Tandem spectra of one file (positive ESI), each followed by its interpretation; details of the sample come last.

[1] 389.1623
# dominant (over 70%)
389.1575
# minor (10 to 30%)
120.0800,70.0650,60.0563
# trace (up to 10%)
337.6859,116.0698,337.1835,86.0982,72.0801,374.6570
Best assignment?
Fragments with one fitting formula: 116.0698 C5H10NO2+, 72.0801 C4H10N+, 70.0650 C4H8N+. Often a marker: 70.0650 (proline immonium); isomers are possible. No confident formula. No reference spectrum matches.

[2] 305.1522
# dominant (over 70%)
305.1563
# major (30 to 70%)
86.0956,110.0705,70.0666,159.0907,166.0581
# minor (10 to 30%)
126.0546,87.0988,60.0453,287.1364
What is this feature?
Fragments with one fitting formula: 86.0956 C5H12N+, 60.0453 C2H6NO+. Often a marker: 86.0956 (leucine or isoleucine immonium); isomers are possible. No confident formula. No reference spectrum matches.

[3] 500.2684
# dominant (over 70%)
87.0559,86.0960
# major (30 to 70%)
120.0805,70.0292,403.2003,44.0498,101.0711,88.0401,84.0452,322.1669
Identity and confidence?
Fragments with one fitting formula: 120.0805 C8H10N+, 101.0711 C4H9N2O+, 88.0401 C3H6NO2+, 87.0559 C3H7N2O+, 86.0960 C5H12N+, 84.0452 C4H6NO+, 70.0292 C3H4NO+, 44.0498 C2H6N+. Often a marker: 120.0805 (phenylalanine immonium), 86.0960 (leucine or isoleucine immonium), 84.0452 (glutamate or glutamine fragment); isomers are possible. No confident formula. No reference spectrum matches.

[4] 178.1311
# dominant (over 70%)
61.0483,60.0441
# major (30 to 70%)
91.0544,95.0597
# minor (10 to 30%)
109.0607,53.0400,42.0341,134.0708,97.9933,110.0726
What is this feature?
Fragments with one fitting formula: 42.0341 C2H4N+. No confident formula. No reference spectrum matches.

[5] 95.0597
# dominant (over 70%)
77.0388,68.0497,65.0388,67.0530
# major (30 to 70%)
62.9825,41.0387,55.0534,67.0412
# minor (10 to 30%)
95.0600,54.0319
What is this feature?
Ion formula probably C5H7N2+.

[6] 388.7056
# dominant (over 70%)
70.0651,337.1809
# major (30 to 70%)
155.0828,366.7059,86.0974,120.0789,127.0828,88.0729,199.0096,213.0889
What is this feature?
Fragments with one fitting formula: 86.0974 C5H12N+, 70.0651 C4H8N+. Often a marker: 86.0974 (leucine or isoleucine immonium), 70.0651 (proline immonium); isomers are possible. No confident formula. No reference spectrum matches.

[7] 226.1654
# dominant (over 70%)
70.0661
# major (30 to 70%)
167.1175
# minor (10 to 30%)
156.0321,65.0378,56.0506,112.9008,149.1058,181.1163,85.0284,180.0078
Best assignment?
No confident formula. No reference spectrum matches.

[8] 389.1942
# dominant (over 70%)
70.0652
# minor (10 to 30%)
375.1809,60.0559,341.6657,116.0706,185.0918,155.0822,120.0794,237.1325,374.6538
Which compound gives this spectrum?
Fragments with one fitting formula: 116.0706 C5H10NO2+, 70.0652 C4H8N+. Often a marker: 70.0652 (proline immonium); isomers are possible. No confident formula. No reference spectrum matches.

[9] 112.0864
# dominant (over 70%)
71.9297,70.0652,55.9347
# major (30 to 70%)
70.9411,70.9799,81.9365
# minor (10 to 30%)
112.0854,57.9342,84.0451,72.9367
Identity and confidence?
C5H10N3+; most likely C5H9N3 as [M+H]+. No structure assigned. Some main peaks are unassigned, so the spectrum may be mixed.

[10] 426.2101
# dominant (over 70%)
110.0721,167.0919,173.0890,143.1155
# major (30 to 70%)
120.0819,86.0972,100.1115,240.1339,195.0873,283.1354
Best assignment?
Fragments with one fitting formula: 100.1115 C6H14N+, 86.0972 C5H12N+. Often a marker: 86.0972 (leucine or isoleucine immonium); isomers are possible. No confident formula. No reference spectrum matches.

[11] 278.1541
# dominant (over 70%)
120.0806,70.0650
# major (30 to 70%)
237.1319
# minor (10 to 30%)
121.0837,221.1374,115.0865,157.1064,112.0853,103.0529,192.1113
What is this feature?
Fragments with one fitting formula: 120.0806 C8H10N+, 115.0865 C5H11N2O+, 70.0650 C4H8N+. Often a marker: 120.0806 (phenylalanine immonium), 70.0650 (proline immonium); isomers are possible. No confident formula. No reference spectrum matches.

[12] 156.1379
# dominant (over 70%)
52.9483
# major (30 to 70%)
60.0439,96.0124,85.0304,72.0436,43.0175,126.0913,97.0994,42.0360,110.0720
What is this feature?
Ion formula probably C9H18NO+. Some main peaks are unassigned, so the spectrum may be mixed.

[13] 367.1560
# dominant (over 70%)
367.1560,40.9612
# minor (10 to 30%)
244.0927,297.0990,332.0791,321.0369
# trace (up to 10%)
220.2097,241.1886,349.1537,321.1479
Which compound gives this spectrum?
No confident formula. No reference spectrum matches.

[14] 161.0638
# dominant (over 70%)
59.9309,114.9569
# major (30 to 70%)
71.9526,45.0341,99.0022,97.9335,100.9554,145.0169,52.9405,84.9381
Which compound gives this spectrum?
Fragments with one fitting formula: 45.0341 C2H5O+. No confident formula. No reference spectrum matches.

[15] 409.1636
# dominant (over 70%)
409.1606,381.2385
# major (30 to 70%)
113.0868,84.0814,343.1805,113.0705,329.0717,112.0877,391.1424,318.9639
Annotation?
Fragments with one fitting formula: 113.0705 C5H9N2O+, 84.0814 C5H10N+. Often a marker: 84.0814 (lysine or pipecolate immonium); isomers are possible. No confident formula. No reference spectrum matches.

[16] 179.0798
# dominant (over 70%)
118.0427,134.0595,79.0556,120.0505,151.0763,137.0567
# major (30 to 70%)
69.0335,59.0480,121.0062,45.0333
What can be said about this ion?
Fragments with one fitting formula: 59.0480 C3H7O+, 45.0333 C2H5O+. No confident formula. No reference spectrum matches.

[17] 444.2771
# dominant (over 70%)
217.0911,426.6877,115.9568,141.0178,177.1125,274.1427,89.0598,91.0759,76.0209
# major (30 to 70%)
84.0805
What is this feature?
Fragments with one fitting formula: 91.0759 C4H11O2+, 89.0598 C4H9O2+, 84.0805 C5H10N+. Often a marker: 89.0598 (polyethylene glycol unit), 84.0805 (lysine or pipecolate immonium); isomers are possible. No confident formula. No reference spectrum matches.

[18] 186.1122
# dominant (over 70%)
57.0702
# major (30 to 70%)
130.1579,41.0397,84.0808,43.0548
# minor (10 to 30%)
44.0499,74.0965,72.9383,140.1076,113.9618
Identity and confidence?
C9H16NO3+; most likely C9H15NO3 as [M+H]+. No structure assigned. Estimated probability 0.83.
Peaks: 140.1076 = C8H14NO+ | 84.0808 = C5H10N+ | 74.0965 = C4H12N+ | 57.0702 = C4H9+ | 44.0499 = C2H6N+ | 43.0548 = C3H7+ | 41.0397 = C3H5+

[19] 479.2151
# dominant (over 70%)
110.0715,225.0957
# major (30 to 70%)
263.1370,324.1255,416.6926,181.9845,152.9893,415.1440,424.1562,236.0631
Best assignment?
No confident formula. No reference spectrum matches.

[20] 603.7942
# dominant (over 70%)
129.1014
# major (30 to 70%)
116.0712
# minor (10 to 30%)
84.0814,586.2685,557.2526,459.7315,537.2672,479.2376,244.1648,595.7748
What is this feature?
Fragments with one fitting formula: 116.0712 C5H10NO2+, 84.0814 C5H10N+. Often a marker: 84.0814 (lysine or pipecolate immonium); isomers are possible. No confident formula. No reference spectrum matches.

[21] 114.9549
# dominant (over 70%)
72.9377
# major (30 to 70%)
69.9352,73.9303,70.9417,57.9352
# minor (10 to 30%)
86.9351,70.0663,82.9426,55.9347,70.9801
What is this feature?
Reads as inorganic or metal-containing ion. Estimated probability 0.80.

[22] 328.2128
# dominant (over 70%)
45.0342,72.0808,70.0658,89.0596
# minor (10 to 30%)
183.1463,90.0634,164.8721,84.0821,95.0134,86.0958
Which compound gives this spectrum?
Formula candidates: C17H30NO5+ (47% of fragment height). Under C17H30NO5+: assigned ions: 95.0134 C5H3O2+, 86.0958 C5H12N+, 72.0808 C4H10N+, 70.0658 C4H8N+, 45.0342 C2H5O+. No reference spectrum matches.

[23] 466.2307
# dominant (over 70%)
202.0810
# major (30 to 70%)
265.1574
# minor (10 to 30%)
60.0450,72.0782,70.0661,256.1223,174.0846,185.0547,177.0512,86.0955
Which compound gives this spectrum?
Ion formula probably C21H32N5O7+. Estimated probability 0.54.
Peaks: 202.0810 = C7H12N3O4+ | 185.0547 = C7H9N2O4+ | 177.0512 = C5H9N2O5+ | 86.0955 = C5H12N+ | 70.0661 = C4H8N+ | 60.0450 = C2H6NO+

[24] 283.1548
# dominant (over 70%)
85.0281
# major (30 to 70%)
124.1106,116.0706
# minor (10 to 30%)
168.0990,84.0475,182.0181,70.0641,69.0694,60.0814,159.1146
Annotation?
Fragments with one fitting formula: 116.0706 C5H10NO2+, 85.0281 C4H5O2+, 70.0641 C4H8N+, 69.0694 C5H9+, 60.0814 C3H10N+. Often a marker: 85.0281 (the acylcarnitine marker); isomers are possible. No confident formula. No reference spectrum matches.

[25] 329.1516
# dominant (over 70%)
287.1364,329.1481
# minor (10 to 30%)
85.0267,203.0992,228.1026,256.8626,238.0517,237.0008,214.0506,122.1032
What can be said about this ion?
No confident formula. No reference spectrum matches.

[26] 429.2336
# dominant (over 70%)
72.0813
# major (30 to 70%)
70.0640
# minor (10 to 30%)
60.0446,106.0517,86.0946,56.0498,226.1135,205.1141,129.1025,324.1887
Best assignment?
Fragments with one fitting formula: 72.0813 C4H10N+, 70.0640 C4H8N+, 60.0446 C2H6NO+, 56.0498 C3H6N+. Often a marker: 70.0640 (proline immonium); isomers are possible. No confident formula. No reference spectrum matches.

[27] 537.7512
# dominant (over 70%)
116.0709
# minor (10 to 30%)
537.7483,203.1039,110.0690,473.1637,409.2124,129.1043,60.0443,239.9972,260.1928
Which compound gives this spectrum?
Fragments with one fitting formula: 116.0709 C5H10NO2+, 60.0443 C2H6NO+. No confident formula. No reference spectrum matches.

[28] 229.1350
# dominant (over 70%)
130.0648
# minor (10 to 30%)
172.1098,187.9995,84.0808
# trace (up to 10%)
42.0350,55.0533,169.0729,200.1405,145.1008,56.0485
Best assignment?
Fragments with one fitting formula: 145.1008 C11H13+, 130.0648 C9H8N+, 84.0808 C5H10N+, 55.0533 C4H7+. Often a marker: 130.0648 (indole methylene); isomers are possible. Formula candidates: C14H17N2O+ (40% of fragment height). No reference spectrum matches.

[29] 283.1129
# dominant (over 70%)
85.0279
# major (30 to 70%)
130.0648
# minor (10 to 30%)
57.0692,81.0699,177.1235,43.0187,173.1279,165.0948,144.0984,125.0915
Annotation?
Fragments with one fitting formula: 130.0648 C9H8N+, 85.0279 C4H5O2+, 81.0699 C6H9+, 57.0692 C4H9+, 43.0187 C2H3O+. Often a marker: 130.0648 (indole methylene); isomers are possible. No confident formula. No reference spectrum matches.

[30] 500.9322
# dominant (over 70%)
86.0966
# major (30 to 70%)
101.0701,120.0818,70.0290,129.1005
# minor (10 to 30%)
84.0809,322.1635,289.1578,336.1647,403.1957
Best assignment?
Fragments with one fitting formula: 120.0818 C8H10N+, 101.0701 C4H9N2O+, 86.0966 C5H12N+, 84.0809 C5H10N+, 70.0290 C3H4NO+. Often a marker: 120.0818 (phenylalanine immonium), 86.0966 (leucine or isoleucine immonium), 84.0809 (lysine or pipecolate immonium); isomers are possible. No confident formula. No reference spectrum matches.

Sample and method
Organism or sample type: Homo sapiens
MS platform: 6545 Q-TOF LC/MS
Data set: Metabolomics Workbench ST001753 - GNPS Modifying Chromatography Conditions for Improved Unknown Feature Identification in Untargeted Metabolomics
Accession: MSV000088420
